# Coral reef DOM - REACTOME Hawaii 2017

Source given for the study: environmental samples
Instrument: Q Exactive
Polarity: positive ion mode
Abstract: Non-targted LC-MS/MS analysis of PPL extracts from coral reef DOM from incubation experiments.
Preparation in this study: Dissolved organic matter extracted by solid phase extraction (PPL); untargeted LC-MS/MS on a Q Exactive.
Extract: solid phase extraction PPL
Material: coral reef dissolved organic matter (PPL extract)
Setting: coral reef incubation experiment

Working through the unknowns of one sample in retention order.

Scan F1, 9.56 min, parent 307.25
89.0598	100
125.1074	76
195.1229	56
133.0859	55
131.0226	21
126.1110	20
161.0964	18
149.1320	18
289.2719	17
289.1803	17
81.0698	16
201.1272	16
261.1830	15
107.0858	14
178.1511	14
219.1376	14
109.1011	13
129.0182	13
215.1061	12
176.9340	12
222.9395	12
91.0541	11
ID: Low-mass fragments fit 125.1074 C7H13N2+, 107.0858 C8H11+, 91.0541 C7H7+, 89.0598 C4H9O2+, 81.0698 C6H9+.

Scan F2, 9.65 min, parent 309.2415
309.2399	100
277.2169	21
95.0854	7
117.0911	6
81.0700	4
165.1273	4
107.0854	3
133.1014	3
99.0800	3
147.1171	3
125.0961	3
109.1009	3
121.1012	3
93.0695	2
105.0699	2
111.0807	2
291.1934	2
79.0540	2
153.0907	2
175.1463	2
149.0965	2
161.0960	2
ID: Low-mass fragments fit 165.1273 C11H17O+, 149.0965 C10H13O+, 147.1171 C11H15+, 133.1014 C10H13+, 125.0961 C8H13O+, 121.1012 C9H13+, 117.0911 C6H13O2+, 111.0807 C7H11O+, 109.1009 C8H13+, 107.0854 C8H11+, 105.0699 C8H9+, 95.0854 C7H11+, 93.0695 C7H9+, 81.0700 C6H9+, 79.0540 C6H7+.

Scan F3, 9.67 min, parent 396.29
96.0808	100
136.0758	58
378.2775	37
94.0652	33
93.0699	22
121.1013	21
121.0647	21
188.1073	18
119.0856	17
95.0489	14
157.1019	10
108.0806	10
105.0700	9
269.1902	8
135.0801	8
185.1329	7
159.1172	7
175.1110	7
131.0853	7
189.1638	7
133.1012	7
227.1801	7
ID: Low-mass fragments fit 159.1172 C12H15+, 157.1019 C12H13+, 136.0758 C8H10NO+, 133.1012 C10H13+, 131.0853 C10H11+, 121.1013 C9H13+, 121.0647 C8H9O+, 119.0856 C9H11+, 108.0806 C7H10N+, 105.0700 C8H9+, 96.0808 C6H10N+, 95.0489 C6H7O+, 94.0652 C6H8N+, 93.0699 C7H9+.

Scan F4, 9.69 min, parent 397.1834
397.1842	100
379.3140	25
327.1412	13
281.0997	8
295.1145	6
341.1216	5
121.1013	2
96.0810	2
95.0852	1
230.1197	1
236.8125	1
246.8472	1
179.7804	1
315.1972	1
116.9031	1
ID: Low-mass fragments fit 121.1013 C9H13+, 96.0810 C6H10N+, 95.0852 C7H11+.

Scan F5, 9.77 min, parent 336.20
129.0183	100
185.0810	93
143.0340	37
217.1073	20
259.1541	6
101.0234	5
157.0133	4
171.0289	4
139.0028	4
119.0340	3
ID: Low-mass fragments fit 129.0183 C5H5O4+.

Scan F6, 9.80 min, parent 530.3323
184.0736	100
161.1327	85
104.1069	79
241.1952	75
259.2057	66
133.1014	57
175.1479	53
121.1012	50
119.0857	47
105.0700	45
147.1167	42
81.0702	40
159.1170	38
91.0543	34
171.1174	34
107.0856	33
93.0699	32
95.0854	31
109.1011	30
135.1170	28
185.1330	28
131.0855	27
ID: Low-mass fragments fit 171.1174 C13H15+, 161.1327 C12H17+, 159.1170 C12H15+, 147.1167 C11H15+, 135.1170 C10H15+, 133.1014 C10H13+, 131.0855 C10H11+, 121.1012 C9H13+, 119.0857 C9H11+, 109.1011 C8H13+, 107.0856 C8H11+, 105.0700 C8H9+, 104.1069 C5H14NO+, 95.0854 C7H11+, 93.0699 C7H9+, 91.0543 C7H7+, 81.0702 C6H9+.

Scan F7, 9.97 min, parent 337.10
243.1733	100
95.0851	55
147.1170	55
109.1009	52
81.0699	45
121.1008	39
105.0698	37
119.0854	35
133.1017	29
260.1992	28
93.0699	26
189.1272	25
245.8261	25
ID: Low-mass fragments fit 133.1017 C10H13+, 121.1008 C9H13+, 119.0854 C9H11+, 109.1009 C8H13+, 105.0698 C8H9+, 95.0851 C7H11+, 93.0699 C7H9+, 81.0699 C6H9+.

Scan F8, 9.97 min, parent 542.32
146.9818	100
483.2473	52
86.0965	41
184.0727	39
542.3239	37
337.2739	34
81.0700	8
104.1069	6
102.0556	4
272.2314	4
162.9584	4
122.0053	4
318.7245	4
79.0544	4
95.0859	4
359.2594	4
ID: Low-mass fragments fit 104.1069 C5H14NO+, 86.0965 C5H12N+, 81.0700 C6H9+.

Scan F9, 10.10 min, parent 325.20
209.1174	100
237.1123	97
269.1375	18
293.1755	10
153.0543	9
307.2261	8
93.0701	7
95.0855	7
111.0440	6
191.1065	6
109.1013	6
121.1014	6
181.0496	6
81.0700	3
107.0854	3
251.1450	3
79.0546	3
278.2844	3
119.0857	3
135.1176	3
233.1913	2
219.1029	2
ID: Low-mass fragments fit 121.1014 C9H13+, 111.0440 C6H7O2+, 109.1013 C8H13+, 95.0855 C7H11+, 93.0701 C7H9+.

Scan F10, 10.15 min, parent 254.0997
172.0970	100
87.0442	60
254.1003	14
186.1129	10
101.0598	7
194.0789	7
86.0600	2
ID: Low-mass fragments fit 172.0970 C8H14NO3+, 101.0598 C5H9O2+, 87.0442 C4H7O2+.

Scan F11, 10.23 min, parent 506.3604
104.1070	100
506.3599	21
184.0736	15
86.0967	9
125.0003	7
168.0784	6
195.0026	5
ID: Low-mass fragments fit 104.1070 C5H14NO+, 86.0967 C5H12N+. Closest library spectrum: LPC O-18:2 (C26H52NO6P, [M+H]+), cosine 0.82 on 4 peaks; too weak to name it.

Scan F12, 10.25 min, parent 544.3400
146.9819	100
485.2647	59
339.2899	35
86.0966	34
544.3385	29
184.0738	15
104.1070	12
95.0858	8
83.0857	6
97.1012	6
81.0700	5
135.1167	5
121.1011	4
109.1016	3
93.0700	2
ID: Low-mass fragments fit 104.1070 C5H14NO+, 97.1012 C7H13+, 95.0858 C7H11+, 86.0966 C5H12N+, 83.0857 C6H11+, 81.0700 C6H9+.

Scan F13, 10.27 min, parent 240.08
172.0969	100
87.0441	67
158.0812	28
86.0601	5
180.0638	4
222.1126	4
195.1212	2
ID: Low-mass fragments fit 87.0441 C4H7O2+.

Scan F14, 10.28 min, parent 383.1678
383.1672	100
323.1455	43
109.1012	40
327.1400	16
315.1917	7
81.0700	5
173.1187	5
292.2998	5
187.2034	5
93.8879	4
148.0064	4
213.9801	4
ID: Low-mass fragments fit 109.1012 C8H13+, 81.0700 C6H9+.

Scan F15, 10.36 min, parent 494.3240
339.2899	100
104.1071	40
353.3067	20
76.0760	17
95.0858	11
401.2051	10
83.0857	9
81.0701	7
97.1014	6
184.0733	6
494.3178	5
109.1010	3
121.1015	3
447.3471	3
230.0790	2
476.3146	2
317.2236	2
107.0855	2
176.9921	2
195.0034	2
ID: Low-mass fragments fit 104.1071 C5H14NO+, 97.1014 C7H13+, 95.0858 C7H11+, 83.0857 C6H11+, 81.0701 C6H9+, 76.0760 C3H10NO+.

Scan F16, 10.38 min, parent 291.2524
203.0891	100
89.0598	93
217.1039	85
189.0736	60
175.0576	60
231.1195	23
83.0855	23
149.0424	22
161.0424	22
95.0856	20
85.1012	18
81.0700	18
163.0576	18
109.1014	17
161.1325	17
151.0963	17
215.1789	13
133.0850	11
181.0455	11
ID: Low-mass fragments fit 89.0598 C4H9O2+, 85.1012 C6H13+, 83.0855 C6H11+, 81.0700 C6H9+.

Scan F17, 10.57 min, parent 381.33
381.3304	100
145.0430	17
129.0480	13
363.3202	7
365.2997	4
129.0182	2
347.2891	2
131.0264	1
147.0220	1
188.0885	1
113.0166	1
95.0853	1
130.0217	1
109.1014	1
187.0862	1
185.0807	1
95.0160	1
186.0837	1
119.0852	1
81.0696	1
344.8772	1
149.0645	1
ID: Low-mass fragments fit 95.0853 C7H11+.

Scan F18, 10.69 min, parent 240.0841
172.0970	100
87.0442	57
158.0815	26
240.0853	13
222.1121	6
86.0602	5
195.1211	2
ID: Low-mass fragments fit 172.0970 C8H14NO3+, 158.0815 C7H12NO3+, 87.0442 C4H7O2+, 86.0602 C4H8NO+.

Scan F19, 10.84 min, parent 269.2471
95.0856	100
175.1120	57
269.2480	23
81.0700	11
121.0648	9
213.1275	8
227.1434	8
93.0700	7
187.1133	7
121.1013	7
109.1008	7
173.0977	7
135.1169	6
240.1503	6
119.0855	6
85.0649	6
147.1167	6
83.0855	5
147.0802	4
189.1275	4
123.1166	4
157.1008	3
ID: Low-mass fragments fit 109.1008 C8H13+, 95.0856 C7H11+, 85.0649 C5H9O+, 81.0700 C6H9+.

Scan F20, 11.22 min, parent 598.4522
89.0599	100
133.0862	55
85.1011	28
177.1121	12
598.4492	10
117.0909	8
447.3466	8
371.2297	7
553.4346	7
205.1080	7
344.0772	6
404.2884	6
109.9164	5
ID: Low-mass fragments fit 133.0862 C6H13O3+, 117.0909 C6H13O2+, 89.0599 C4H9O2+, 85.1011 C6H13+.

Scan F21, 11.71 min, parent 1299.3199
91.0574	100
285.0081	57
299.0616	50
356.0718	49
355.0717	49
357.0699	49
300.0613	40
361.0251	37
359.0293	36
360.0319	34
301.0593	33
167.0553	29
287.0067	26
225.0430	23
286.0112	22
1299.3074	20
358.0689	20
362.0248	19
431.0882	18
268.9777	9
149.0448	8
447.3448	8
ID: Low-mass fragments fit 149.0448 C5H9O5+.

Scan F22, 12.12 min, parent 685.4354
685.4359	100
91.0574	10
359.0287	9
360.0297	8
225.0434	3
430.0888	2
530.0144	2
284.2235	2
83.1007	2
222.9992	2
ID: Reads as siloxane background ion.
